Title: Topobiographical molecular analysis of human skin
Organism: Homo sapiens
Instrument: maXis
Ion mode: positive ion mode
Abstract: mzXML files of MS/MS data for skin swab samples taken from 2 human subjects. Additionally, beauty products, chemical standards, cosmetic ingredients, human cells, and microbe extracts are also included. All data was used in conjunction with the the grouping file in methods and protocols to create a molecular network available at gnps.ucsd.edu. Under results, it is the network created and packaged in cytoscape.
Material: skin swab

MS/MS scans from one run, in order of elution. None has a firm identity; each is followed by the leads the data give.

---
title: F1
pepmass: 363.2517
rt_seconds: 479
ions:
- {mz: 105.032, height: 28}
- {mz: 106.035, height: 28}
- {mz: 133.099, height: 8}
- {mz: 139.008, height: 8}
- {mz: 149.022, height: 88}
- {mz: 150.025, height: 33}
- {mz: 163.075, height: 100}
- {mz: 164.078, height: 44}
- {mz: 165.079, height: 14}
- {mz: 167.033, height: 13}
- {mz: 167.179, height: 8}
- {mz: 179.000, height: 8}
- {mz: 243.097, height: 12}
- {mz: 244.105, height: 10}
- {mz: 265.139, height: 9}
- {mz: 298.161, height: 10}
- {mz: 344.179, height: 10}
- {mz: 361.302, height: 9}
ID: Ion C22H35O4+, likely [M+H]+ of C22H34O4; structure open. A better scan would help confirm this.
Structure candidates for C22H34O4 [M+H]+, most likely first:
  Diheptyl phthalate, CCCCCCCOC(=O)c1ccccc1C(=O)OCCCCCCC: 0.24
  bis(5-methylhexan-3-yl) benzene-1,2-dicarboxylate, CCC(CC(C)C)OC(=O)c1ccccc1C(=O)OC(CC)CC(C)C: 0.06
  diheptan-2-yl benzene-1,2-dicarboxylate, CCCCCC(C)OC(=O)c1ccccc1C(=O)OC(C)CCCCC: 0.03
  diheptan-4-yl benzene-1,2-dicarboxylate, CCCC(CCC)OC(=O)c1ccccc1C(=O)OC(CCC)CCC: 0.03
  bis(5-methylhexan-2-yl) benzene-1,2-dicarboxylate, CC(C)CCC(C)OC(=O)c1ccccc1C(=O)OC(C)CCC(C)C: 0.03
  none of these: 0.61

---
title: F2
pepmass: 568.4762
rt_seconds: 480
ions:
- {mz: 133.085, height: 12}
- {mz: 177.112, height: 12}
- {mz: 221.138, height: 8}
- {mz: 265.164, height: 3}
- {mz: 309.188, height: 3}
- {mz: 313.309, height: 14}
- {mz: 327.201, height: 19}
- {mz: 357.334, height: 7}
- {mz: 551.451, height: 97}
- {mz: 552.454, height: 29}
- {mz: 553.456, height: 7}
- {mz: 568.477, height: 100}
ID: Neutral losses: NH3 to 551.451. Tentatively CCCCCCCCCCCCCCCCOCCOCCOCCOCCOCCOCCOCCO or a related isomer (C30H62O8, [M+NH4]+).
Structure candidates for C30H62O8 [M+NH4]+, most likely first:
  CCCCCCCCCCCCCCCCOCCOCCOCCOCCOCCOCCOCCO: 0.52
  CCCCCCCCC(CCCCCC)COCCOCCOCCOCCOCCOCCOCCO: 0.04
  none of these: 0.44

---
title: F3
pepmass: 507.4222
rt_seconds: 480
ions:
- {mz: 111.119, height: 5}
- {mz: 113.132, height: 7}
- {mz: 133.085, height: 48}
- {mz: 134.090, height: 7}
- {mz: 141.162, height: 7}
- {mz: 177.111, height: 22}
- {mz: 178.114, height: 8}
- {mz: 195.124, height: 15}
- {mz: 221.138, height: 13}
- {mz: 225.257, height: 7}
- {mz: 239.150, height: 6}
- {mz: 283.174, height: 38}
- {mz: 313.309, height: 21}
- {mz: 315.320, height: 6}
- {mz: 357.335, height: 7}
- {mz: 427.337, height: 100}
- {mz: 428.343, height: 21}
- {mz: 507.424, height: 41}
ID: Best ion formula, uncertain: C28H59O7+. Another ion of the same compound would help confirm this.

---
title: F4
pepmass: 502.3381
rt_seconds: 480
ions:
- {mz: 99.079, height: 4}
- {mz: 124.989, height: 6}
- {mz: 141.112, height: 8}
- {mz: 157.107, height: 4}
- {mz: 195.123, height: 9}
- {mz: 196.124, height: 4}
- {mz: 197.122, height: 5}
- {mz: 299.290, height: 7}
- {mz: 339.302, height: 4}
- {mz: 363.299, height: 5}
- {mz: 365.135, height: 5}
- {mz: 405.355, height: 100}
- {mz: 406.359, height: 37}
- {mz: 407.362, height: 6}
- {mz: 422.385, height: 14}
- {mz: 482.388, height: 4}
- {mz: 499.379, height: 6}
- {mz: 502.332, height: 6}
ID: Tentatively CCCCCCCCCCCCCCCOCCOCCOCCOCCOS(=O)(=O)O or a related isomer (C23H48O8S, [M+NH4]+). A better scan would help confirm this.
Structure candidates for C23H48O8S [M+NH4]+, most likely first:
  CCCCCCCCCCCCCCCOCCOCCOCCOCCOS(=O)(=O)O: 0.56
  none of these: 0.44

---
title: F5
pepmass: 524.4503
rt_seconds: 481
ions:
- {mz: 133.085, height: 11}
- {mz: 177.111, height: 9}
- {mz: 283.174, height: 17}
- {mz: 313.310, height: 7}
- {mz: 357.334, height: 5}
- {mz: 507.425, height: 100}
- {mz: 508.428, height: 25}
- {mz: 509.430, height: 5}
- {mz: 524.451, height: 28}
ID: Neutral losses: NH3 to 507.425. Tentatively CCCCCCCCCCCCCCCCOCCOCCOCCOCCOCCOCCO or a related isomer (C28H58O7, [M+NH4]+).
Structure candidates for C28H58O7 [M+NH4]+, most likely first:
  CCCCCCCCCCCCCCCCOCCOCCOCCOCCOCCOCCO: 0.53
  none of these: 0.47

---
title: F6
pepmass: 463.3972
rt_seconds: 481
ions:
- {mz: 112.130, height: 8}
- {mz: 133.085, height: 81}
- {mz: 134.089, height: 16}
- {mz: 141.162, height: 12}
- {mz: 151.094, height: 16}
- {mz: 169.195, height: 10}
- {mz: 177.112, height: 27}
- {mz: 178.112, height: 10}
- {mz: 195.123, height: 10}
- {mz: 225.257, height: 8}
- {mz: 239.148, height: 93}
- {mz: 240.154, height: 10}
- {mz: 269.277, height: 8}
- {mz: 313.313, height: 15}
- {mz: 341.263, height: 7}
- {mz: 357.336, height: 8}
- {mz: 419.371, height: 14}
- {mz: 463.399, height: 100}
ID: Best ion formula, uncertain: C26H55O6+.
Structure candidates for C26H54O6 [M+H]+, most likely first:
  2-[2-[2-[2-(2-hexadecoxyethoxy)ethoxy]ethoxy]ethoxy]ethanol, CCCCCCCCCCCCCCCCOCCOCCOCCOCCOCCO: 0.38
  none of these: 0.62

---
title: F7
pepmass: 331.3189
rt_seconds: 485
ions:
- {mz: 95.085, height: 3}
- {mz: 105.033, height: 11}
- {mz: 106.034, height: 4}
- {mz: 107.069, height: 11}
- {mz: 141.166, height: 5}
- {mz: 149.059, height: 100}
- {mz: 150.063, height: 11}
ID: Best ion formula, uncertain: C20H43O3+.

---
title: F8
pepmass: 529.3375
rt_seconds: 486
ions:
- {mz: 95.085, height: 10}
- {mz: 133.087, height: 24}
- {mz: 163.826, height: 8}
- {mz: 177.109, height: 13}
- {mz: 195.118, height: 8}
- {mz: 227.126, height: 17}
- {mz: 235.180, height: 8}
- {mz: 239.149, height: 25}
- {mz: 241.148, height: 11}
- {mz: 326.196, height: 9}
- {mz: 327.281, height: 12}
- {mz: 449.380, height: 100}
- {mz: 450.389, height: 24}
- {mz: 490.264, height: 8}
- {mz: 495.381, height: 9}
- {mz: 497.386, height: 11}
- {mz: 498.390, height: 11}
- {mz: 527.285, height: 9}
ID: Neutral losses: SO3 to 449.380. Ion C25H53O9S+, likely [M+H]+ of C25H52O9S; structure open. A better scan would help confirm this.
Structure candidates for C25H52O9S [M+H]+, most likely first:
  CCCCCCCCCCCCCCCOCCOCCOCCOCCOCCOS(=O)(=O)O: 0.38
  none of these: 0.62

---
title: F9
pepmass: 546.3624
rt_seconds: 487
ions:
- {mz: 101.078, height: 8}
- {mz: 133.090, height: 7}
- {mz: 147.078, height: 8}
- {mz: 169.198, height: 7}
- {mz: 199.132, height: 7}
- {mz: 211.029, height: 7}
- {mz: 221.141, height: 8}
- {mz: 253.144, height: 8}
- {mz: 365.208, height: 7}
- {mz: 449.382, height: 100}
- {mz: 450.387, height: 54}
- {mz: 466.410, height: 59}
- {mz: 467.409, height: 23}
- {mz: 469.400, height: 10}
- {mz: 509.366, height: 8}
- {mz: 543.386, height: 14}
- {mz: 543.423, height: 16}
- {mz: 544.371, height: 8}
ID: Best ion formula, uncertain: C25H56NO9S+. A better scan would help confirm this.

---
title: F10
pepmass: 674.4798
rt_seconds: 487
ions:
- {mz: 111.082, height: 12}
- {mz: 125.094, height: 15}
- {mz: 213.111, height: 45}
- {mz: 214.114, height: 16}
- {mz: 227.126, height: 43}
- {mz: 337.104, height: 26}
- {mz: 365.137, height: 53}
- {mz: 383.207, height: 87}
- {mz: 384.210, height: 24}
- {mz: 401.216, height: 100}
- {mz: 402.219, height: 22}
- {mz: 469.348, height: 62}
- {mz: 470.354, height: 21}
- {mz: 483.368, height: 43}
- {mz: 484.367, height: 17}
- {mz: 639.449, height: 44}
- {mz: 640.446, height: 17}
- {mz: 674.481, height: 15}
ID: Best ion formula, uncertain: C36H68NO10+.

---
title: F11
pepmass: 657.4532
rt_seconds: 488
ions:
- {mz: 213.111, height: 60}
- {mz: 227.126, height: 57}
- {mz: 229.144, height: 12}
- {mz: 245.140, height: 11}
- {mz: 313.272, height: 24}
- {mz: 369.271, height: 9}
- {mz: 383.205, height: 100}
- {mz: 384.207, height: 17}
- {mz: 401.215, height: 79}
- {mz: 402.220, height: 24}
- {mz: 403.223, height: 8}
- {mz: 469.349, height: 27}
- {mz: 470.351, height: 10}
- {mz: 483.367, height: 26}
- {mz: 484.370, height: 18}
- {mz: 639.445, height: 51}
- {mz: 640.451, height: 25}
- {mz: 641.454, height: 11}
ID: Neutral losses: H2O to 639.445. Best ion formula, uncertain: C36H65O10+.

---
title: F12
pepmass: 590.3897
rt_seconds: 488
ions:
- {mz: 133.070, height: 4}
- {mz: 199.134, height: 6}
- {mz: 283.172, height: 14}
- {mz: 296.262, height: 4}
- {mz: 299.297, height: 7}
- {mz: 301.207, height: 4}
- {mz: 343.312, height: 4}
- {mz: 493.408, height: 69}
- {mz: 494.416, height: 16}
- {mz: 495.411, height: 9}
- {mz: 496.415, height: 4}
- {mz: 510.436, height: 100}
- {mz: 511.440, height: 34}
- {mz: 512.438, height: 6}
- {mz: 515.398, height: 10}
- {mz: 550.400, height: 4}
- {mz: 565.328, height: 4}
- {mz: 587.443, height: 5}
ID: Best ion formula, uncertain: C27H60NO10S+.

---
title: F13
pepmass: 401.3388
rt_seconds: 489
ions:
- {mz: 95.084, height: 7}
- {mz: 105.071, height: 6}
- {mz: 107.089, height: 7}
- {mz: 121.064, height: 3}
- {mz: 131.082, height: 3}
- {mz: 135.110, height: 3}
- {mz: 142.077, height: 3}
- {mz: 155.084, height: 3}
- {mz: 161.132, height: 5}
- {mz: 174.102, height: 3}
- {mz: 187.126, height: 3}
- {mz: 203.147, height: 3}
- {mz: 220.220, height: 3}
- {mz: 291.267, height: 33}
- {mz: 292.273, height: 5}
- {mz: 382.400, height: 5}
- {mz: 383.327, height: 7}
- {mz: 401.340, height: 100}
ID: Neutral losses: H2O to 383.327. Best ion formula, uncertain: C27H45O2+.
Structure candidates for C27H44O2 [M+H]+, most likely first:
  alfacalcidol, C=C1C(=CC=C2CCCC3(C)C2CCC3C(C)CCCC(C)C)CC(O)CC1O: 0.30
  CC(C)CCCC(C)C1CCC2C3=C(C(=O)CC21C)C1(C)CCC(O)CC1CC3: 0.03
  none of these: 0.67

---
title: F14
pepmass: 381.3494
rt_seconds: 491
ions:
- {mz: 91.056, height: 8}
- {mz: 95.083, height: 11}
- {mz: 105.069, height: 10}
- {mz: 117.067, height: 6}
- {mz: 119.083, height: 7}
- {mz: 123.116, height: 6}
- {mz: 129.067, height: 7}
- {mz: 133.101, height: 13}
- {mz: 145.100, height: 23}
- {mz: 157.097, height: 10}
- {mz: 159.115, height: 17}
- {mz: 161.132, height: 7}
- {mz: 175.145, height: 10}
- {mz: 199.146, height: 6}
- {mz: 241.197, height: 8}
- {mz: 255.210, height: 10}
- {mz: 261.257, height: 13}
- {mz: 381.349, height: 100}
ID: Best ion formula, uncertain: C28H45+.
Structure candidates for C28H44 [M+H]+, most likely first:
  CC(C)C(C)CCC(C)C1CCC2C3C=CC4=CC=CCC4(C)C3CCC12C: 0.14
  C=C1CCC2CC12CC=C1CCCC2(C)C1CCC2C(C)C=CC(C)C(C)C: 0.07
  CC=C(CCC(C)C12CCCC1C1CC=C3C=CCCC3(C)C1CC2)C(C)C: 0.06
  CC(C)C(C)CCC(C)C1CCC2C3CC=C4C=CC=CC4(C)C3CCC12C: 0.03
  none of these: 0.70

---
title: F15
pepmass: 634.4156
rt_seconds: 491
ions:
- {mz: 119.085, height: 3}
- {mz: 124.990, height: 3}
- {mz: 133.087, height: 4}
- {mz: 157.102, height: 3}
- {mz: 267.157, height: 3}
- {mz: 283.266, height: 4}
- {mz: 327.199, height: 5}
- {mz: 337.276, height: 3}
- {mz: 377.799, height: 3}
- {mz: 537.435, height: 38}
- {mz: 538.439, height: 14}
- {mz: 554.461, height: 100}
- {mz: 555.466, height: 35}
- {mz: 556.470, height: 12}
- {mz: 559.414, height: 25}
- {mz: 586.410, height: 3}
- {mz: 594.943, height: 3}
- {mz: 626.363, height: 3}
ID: Neutral losses: SO3 to 554.461. Ion C29H64NO11S+, likely [M+NH4]+ of C29H60O11S; structure open.

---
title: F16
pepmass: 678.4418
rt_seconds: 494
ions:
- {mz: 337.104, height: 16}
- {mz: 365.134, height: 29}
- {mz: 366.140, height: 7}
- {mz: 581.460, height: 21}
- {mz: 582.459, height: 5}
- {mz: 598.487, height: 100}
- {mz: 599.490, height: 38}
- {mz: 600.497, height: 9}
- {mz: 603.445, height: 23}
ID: Neutral losses: SO3 to 598.487. Best ion formula, uncertain: C31H68NO12S+. Another ion of the same compound would help confirm this.

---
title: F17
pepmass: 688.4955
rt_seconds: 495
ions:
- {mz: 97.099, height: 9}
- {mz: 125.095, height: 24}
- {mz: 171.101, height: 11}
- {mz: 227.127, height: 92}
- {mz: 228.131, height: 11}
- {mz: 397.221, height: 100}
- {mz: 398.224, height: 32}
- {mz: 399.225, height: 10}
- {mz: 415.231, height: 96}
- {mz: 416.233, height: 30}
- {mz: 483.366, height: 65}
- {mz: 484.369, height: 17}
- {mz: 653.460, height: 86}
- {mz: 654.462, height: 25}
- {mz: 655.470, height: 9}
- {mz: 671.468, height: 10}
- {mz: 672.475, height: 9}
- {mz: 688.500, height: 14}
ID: Neutral losses: NH3 to 671.468, H2O + NH3 to 653.460. Composition C37H70NO10+; not identified further.

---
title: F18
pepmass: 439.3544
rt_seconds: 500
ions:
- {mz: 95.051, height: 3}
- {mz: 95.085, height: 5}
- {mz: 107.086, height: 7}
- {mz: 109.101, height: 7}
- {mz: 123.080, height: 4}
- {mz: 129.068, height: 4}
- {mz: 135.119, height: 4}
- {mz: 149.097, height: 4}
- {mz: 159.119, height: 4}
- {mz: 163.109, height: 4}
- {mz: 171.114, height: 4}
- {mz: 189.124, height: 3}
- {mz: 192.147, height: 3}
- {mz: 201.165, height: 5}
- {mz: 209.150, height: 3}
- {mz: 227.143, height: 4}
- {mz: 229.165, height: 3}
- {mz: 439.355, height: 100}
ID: Best ion formula, uncertain: C30H47O2+. A better scan would help confirm this.

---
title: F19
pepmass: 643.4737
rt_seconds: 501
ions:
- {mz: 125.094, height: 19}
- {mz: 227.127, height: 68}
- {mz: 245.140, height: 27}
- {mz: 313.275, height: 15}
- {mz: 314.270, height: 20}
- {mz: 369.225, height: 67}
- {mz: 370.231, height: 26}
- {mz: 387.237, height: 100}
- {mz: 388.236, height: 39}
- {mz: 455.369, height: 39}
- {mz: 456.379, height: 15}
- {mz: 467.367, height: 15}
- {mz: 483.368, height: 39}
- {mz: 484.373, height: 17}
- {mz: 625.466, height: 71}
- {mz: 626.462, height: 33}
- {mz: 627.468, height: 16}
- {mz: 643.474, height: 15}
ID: Neutral losses: H2O to 625.466. Best ion formula, uncertain: C36H67O9+.

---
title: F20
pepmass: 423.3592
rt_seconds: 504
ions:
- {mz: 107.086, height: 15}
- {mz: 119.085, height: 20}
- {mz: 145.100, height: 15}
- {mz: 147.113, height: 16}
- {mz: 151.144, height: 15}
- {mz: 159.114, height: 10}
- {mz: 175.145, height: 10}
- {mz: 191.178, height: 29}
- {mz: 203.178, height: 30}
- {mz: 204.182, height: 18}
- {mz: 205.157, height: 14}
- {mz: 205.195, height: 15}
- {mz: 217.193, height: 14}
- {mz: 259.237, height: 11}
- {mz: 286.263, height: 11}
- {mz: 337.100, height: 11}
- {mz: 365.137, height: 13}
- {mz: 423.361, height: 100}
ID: Best ion formula, uncertain: C30H47O+. A better scan would help confirm this.

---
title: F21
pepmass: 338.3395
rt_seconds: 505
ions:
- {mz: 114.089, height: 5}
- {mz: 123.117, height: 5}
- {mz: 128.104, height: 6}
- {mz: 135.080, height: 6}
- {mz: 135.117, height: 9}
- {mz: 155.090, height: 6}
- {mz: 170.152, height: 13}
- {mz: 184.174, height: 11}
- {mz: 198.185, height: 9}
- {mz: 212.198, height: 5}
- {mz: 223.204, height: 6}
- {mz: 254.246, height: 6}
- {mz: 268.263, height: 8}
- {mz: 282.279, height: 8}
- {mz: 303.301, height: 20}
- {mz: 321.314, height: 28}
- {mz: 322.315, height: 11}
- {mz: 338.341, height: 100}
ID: Neutral losses: NH3 to 321.314, H2O + NH3 to 303.301. Best ion formula, uncertain: C22H44NO+.

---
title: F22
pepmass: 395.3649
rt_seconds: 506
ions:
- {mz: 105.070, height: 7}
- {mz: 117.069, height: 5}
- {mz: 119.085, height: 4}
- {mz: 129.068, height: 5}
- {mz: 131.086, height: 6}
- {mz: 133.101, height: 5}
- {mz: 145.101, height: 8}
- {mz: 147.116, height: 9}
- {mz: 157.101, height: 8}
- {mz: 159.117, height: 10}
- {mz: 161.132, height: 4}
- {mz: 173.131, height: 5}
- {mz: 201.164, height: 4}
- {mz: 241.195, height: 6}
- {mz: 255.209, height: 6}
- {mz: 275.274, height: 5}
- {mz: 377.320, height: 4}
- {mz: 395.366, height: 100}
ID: Best ion formula, uncertain: C29H47+.
Structure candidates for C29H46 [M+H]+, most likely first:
  CCC(C=CC(C)C1CCC2C3CC=C4CC=CCC4(C)C3CCC12C)C(C)C: 0.14
  CCC(C=CC(C)C1CCC2C3C=CC45CC4CCC5(C)C3CCC12C)C(C)C: 0.07
  CCC(C=CC(C)C1CCC2C3CC=C4C=CCCC4(C)C3CCC12C)C(C)C: 0.06
  CCC(CCC(C)C1CCC2C3C=CC4=CC=CCC4(C)C3CCC12C)C(C)C: 0.06
  CC=C(CCC(C)C1CCC2C3CC=C4C=CCCC4(C)C3CCC12C)C(C)C: 0.06
  none of these: 0.61

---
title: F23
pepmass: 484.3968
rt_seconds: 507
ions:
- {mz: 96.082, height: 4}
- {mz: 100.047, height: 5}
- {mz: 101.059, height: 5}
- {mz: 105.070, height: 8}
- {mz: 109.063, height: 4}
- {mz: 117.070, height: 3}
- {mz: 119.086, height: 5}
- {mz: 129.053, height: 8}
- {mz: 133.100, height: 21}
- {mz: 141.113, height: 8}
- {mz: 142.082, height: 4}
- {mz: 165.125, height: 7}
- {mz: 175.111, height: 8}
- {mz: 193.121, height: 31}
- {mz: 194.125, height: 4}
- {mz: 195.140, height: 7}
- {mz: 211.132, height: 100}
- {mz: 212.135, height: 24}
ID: Best ion formula, uncertain: C28H54NO5+.

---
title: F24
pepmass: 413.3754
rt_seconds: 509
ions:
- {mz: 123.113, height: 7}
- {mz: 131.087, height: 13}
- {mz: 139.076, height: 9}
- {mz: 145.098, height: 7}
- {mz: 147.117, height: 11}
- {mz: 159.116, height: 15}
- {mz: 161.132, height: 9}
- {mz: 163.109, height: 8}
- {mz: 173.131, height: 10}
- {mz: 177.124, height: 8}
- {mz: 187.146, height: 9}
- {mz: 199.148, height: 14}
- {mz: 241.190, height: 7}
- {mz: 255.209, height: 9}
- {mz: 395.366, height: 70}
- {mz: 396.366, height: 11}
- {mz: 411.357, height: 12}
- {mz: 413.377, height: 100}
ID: Neutral losses: H2O to 395.366. Best ion formula, uncertain: C29H49O+.

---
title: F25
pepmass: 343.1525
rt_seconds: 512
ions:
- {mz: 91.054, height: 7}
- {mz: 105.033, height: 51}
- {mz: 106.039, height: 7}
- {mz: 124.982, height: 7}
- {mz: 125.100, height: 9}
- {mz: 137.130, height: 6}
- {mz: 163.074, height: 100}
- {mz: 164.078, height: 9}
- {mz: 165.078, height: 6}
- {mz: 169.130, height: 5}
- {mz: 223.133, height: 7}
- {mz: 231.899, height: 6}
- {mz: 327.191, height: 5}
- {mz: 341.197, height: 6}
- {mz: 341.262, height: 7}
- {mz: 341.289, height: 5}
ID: [M+H]+ of C20H22O5; probably Di(propylene glycol) dibenzoate, CC(COCC(C)OC(=O)c1ccccc1)OC(=O)c1ccccc1 or a near isomer. Likely class: Benzene and substituted derivatives.
Structure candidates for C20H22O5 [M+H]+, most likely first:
  Di(propylene glycol) dibenzoate, CC(COCC(C)OC(=O)c1ccccc1)OC(=O)c1ccccc1: 0.31
  2-(2-benzoyloxypropoxy)propyl benzoate, CC(COC(=O)c1ccccc1)OCC(C)OC(=O)c1ccccc1: 0.11
  3-(3-benzoyloxypropoxy)propyl benzoate, O=C(OCCCOCCCOC(=O)c1ccccc1)c1ccccc1: 0.10
  2-(1-benzoyloxypropan-2-yloxy)propyl benzoate, CC(COC(=O)c1ccccc1)OC(C)COC(=O)c1ccccc1: 0.09
  none of these: 0.39
